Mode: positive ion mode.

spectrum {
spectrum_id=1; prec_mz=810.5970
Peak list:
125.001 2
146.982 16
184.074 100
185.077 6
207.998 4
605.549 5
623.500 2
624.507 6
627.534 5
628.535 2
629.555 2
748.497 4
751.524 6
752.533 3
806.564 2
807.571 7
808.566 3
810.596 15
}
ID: Likely formula C46H84NO8P ([M+H]+, ion C46H85NO8P+). Class: Glycerophospholipids. This scan alone may not settle the call. Retention time: 8.0 min.
Peaks:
184.074 = C5H15NO4P+
810.596 = C46H85NO8P+ (precursor)

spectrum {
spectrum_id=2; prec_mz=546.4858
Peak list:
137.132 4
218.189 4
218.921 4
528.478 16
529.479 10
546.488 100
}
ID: Ion formula probably C35H64NO3+. This scan alone may not settle the call. Retention time: 8.1 min.
Peaks:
528.478 = C35H62NO2+ (loss of H2O)
546.488 = C35H64NO3+ (precursor)

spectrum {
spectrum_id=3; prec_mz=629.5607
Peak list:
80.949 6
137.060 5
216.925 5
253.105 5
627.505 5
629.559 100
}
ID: Reads as inorganic or metal-containing ion. Retention time: 10.5 min.

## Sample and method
Organism or sample type: Homo sapiens
Acquired on: maXis
Sample: extract: methanol; material: saliva; method: Vials; time: time point 6
Dataset: SEED - Saliva Metabolomics
